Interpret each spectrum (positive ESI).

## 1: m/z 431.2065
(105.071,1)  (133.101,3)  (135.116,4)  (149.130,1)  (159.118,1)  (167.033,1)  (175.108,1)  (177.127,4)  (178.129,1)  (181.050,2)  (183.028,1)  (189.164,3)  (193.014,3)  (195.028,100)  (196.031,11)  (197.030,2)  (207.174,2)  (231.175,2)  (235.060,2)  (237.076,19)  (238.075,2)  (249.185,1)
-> Ion C24H31O7+, likely [M+H]+ of C24H30O7; structure open. It comes off at 360 s.
Peak assignments: m/z 237.076 C12H13O5+; m/z 195.028 C9H7O5+

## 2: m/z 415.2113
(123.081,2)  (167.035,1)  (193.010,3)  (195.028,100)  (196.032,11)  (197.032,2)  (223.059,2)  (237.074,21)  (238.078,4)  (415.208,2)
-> Ion C24H31O6+, likely [M+H]+ of C24H30O6; structure open. Likely class: Prenol lipids. It comes off at 364 s.
Possible structures for C24H30O6 [M+H]+ (probability): CC(=O)Oc1c(OCC=C(C)CCC=C(C)C)c2c(OC(C)C)cccc2oc1=O (0.12); CC(=O)Oc1c(OC(C)C)c2ccc(OCC=C(C)CCC=C(C)C)cc2oc1=O (0.05); CC(=O)Oc1c(OCC=C(C)CCC=C(C)C)c2cccc(OC(C)C)c2oc1=O (0.05); CC(=O)Oc1c(OCC=C(C)CCC=C(C)C)c2ccc(OC(C)C)cc2oc1=O (0.05); not listed (0.73)
Peak assignments: m/z 415.208 precursor; m/z 237.074 C12H13O5+; m/z 195.028 C9H7O5+

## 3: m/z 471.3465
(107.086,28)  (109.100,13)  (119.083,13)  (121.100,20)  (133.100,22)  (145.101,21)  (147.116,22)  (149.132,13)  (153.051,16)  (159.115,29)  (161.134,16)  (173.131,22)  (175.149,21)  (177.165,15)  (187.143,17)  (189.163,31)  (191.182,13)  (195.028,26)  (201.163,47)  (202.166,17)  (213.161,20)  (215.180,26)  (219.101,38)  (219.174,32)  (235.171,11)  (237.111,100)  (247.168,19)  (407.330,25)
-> Ion C30H47O4+, likely [M+H]+ of C30H46O4; structure open. Likely class: Prenol lipids. It comes off at 367 s.
Possible structures (probability): CC1(C)CCC2(C(=O)O)CCC3(C)C(=CCC4C5(C)CCC(=O)C(C)(CO)C5CCC43C)C2C1 as [M+H]+ (0.07); C=C(C)C1CCC2(C(=O)O)CCC3(C)C(CCC4C5(C)CCC(=O)C(C)(C)C5C(O)CC43C)C12 as [M+H]+ (0.07); Asiatic Acid, CC1CCC2(C(=O)O)CCC3(C)C(=CCC4C5(C)CC(O)C(O)C(C)(CO)C5CCC43C)C2C1C as [M+H-H2O]+ (0.03); not listed (0.83)
Peak assignments: m/z 407.330 C29H43O+ (CH2O2 + H2O lost); m/z 247.168 C16H23O2+; m/z 219.174 C15H23O+; m/z 219.101 C13H15O3+; m/z 215.180 C16H23+; m/z 201.163 C15H21+; m/z 189.163 C14H21+; m/z 149.132 C11H17+; m/z 147.116 C11H15+; m/z 145.101 C11H13+; m/z 133.100 C10H13+; m/z 121.100 C9H13+; m/z 109.100 C8H13+; m/z 107.086 C8H11+

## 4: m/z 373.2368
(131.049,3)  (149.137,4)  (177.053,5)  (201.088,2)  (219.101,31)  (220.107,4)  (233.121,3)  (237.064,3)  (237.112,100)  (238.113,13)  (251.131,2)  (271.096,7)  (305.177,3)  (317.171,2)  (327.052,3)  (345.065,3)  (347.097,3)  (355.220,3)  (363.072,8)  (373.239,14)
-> Ranked ion formulas (unconfirmed): C23H33O4+, score 0.18. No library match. It comes off at 368 s.

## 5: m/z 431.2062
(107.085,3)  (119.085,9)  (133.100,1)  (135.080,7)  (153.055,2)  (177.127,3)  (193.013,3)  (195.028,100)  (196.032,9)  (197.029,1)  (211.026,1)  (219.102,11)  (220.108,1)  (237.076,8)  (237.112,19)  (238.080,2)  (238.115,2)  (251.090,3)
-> Ion C24H31O7+, likely [M+H]+ of C24H30O7; structure open. It comes off at 378 s.
Peak assignments: m/z 237.112 C13H17O4+; m/z 237.076 C12H13O5+; m/z 219.102 C13H15O3+; m/z 195.028 C9H7O5+; m/z 135.080 C9H11O+; m/z 119.085 C9H11+

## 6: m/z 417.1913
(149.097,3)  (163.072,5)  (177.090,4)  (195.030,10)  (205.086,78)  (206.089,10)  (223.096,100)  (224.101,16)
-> Ion formula probably C23H29O7+. It comes off at 392 s.
Peak assignments: m/z 223.096 C12H15O4+; m/z 205.086 C12H13O3+

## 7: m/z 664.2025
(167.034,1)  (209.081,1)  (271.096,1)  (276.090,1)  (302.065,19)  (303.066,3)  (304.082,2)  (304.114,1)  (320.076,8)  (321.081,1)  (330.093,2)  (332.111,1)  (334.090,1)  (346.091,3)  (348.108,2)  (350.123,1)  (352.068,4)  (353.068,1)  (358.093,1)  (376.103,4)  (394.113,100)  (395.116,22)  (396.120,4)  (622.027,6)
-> Ranked ion formulas (unconfirmed): C34H34NO13+, score 0.21. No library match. It comes off at 396 s.

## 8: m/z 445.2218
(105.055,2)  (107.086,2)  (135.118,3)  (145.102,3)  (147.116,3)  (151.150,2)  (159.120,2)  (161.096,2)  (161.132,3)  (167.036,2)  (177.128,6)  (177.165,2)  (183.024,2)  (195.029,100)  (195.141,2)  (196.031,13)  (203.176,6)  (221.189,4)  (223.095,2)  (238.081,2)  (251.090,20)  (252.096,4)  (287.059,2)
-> Ion formula probably C25H33O7+. It comes off at 399 s.
Peak assignments: m/z 251.090 C13H15O5+; m/z 195.029 C9H7O5+

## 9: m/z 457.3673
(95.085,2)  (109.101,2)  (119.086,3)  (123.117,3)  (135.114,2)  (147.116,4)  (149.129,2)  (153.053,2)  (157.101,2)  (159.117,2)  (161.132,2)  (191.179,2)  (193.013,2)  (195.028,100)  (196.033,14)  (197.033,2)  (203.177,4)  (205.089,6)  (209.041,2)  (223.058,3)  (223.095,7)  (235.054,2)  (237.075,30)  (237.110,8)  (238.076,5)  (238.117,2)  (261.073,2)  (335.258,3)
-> Composition C30H49O3+; not identified further. This scan alone may not settle the call. Much of the strong signal is not assigned to this ion. It comes off at 403 s.

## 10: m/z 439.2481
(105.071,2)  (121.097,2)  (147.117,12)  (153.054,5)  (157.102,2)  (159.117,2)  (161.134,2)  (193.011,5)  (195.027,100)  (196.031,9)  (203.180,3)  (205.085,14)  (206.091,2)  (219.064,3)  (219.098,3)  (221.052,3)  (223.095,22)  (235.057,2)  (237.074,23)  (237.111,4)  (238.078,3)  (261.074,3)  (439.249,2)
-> Ion formula probably C27H35O5+. It comes off at 409 s.

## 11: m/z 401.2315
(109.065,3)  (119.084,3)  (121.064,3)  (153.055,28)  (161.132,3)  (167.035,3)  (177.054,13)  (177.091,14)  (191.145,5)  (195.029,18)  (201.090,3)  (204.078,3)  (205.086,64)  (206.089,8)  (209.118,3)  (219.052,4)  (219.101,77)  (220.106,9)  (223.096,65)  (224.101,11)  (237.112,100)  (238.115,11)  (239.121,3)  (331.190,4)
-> Ion formula probably C24H33O5+. It comes off at 416 s.
Peak assignments: m/z 331.190 C20H27O4+ (C4H6O lost); m/z 237.112 C13H17O4+; m/z 223.096 C12H15O4+; m/z 219.101 C13H15O3+; m/z 205.086 C12H13O3+; m/z 195.029 C9H7O5+; m/z 177.091 C11H13O2+; m/z 177.054 C10H9O3+; m/z 153.055 C8H9O3+

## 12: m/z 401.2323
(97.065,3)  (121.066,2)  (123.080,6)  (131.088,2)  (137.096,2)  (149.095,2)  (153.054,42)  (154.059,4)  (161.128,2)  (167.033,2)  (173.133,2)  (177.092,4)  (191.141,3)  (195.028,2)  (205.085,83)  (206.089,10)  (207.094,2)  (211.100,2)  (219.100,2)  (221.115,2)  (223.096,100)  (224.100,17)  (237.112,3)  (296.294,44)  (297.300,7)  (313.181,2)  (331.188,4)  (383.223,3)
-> Ion formula probably C24H33O5+. It comes off at 417 s.
Peak assignments: m/z 223.096 C12H15O4+; m/z 205.085 C12H13O3+; m/z 153.054 C8H9O3+; m/z 123.080 C8H11O+

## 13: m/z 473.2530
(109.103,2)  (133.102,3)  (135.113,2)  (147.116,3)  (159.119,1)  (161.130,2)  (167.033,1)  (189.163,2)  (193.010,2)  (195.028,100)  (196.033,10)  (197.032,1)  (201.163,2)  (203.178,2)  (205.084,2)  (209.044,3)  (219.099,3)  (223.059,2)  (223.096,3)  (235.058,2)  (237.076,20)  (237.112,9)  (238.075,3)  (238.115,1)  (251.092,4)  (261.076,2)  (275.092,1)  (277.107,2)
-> Ion formula probably C27H37O7+. It comes off at 418 s.
Peak assignments: m/z 237.112 C13H17O4+; m/z 237.076 C12H13O5+; m/z 195.028 C9H7O5+

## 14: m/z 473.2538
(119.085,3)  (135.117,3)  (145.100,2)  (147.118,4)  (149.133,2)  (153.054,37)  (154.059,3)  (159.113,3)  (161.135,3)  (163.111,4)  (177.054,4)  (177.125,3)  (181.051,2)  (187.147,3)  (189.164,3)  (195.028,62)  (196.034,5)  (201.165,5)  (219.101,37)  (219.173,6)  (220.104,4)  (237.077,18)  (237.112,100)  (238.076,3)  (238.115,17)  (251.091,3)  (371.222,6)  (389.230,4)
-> Ion C27H37O7+, likely [M+H]+ of C27H36O7; structure open. This scan alone may not settle the call. It comes off at 423 s.
Possible structures for C27H36O7 [M+H]+ (probability): CC(=O)CCC1C(C2C(=O)CCC2C(CC(C)C)c2c(O)c(C=O)c(O)c(C=O)c2O)C1(C)C (0.15); CC(=O)CCC1C(C2C(=O)CCC2(C)C(c2c(O)c(C=O)c(O)c(C=O)c2O)C(C)C)C1(C)C (0.08); not listed (0.77)
Peak assignments: m/z 389.230 C23H33O5+ (C4H4O2 lost); m/z 371.222 C23H31O4+; m/z 237.112 C13H17O4+; m/z 219.173 C15H23O+; m/z 219.101 C13H15O3+; m/z 195.028 C9H7O5+; m/z 177.054 C10H9O3+; m/z 153.054 C8H9O3+

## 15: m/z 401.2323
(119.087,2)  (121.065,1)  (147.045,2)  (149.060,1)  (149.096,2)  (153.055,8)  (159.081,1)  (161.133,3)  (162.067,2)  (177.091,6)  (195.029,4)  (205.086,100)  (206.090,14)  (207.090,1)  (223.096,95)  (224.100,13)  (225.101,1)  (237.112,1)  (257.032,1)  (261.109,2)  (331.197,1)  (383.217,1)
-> Ion formula probably C24H33O5+. It comes off at 425 s.
Peak assignments: m/z 223.096 C12H15O4+; m/z 205.086 C12H13O3+; m/z 177.091 C11H13O2+; m/z 153.055 C8H9O3+

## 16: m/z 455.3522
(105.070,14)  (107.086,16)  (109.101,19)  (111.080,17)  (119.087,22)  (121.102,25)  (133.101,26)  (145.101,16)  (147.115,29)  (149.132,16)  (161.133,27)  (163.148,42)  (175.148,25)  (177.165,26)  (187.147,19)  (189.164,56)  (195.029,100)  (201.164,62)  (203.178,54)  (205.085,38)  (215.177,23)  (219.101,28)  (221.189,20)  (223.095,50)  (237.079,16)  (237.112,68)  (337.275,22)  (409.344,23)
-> Ion C30H47O3+, likely [M+H]+ of C30H46O3; structure open. It comes off at 426 s.
Possible structures for C30H46O3 [M+H]+ (probability): 3-Hydroxy-11-ursen-28,13-olide, CC1CCC23CCC4(C)C5(C)CCC6C(C)(C)C(O)CCC6(C)C5C=CC4(OC2=O)C3C1C (0.23); 3alpha-hydroxyolean-11-en-28,13beta-olide, CC1(C)CCC23CCC4(C)C5(C)CCC6C(C)(C)C(O)CCC6(C)C5C=CC4(OC2=O)C3C1 (0.03); not listed (0.74)
Peak assignments: m/z 409.344 C29H45O+ (CH2O2 lost); m/z 337.275 C21H37O3+; m/z 221.189 C15H25O+; m/z 219.101 C13H15O3+; m/z 205.085 C12H13O3+; m/z 203.178 C15H23+; m/z 201.164 C15H21+; m/z 189.164 C14H21+; m/z 187.147 C14H19+; m/z 175.148 C13H19+; m/z 163.148 C12H19+; m/z 161.133 C12H17+; m/z 149.132 C11H17+; m/z 145.101 C11H13+; m/z 133.101 C10H13+; m/z 121.102 C9H13+; m/z 111.080 C7H11O+; m/z 109.101 C8H13+; m/z 107.086 C8H11+; m/z 105.070 C8H9+

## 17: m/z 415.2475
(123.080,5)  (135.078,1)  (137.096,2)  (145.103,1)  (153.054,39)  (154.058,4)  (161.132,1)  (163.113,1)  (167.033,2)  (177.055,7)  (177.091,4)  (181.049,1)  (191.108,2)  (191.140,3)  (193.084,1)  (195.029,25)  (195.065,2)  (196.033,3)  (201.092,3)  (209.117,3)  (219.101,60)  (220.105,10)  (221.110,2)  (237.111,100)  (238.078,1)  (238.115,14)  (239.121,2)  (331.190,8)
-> Ion formula probably C25H35O5+. It comes off at 429 s.
Peak assignments: m/z 331.190 C20H27O4+ (C5H8O lost); m/z 237.111 C13H17O4+; m/z 219.101 C13H15O3+; m/z 195.029 C9H7O5+; m/z 177.055 C10H9O3+; m/z 153.054 C8H9O3+; m/z 123.080 C8H11O+

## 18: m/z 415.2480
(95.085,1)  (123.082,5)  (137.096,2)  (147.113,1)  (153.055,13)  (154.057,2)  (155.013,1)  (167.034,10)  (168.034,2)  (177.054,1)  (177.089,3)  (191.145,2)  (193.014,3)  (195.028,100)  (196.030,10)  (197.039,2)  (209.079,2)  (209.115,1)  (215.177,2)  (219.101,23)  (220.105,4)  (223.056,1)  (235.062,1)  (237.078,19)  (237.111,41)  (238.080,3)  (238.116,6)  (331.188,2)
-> Ion formula probably C25H35O5+. It comes off at 431 s.
Peak assignments: m/z 237.111 C13H17O4+; m/z 219.101 C13H15O3+; m/z 195.028 C9H7O5+; m/z 167.034 C8H7O4+; m/z 153.055 C8H9O3+

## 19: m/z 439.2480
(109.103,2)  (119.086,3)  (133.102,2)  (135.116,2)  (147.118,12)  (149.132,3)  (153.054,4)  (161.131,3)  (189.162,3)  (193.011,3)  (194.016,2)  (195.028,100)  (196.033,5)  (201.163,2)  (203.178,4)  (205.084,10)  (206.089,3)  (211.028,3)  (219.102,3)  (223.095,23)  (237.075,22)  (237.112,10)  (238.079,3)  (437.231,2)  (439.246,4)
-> Ion formula probably C27H35O5+. It comes off at 443 s.
Peak assignments: m/z 439.246 precursor; m/z 237.112 C13H17O4+; m/z 237.075 C12H13O5+; m/z 223.095 C12H15O4+; m/z 203.178 C15H23+; m/z 195.028 C9H7O5+

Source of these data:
Source given for the study: food metagenome
Mass spectrometer: maXis
Material: Red Guava
Treatment: raw
Method: dilution 1x
Extract: ethanol
Title: GFOP - Food - Plate16 fruit/veg
Tags: Global FoodOmics, GFOP, food, fruit, vegetable, metabolome
Repository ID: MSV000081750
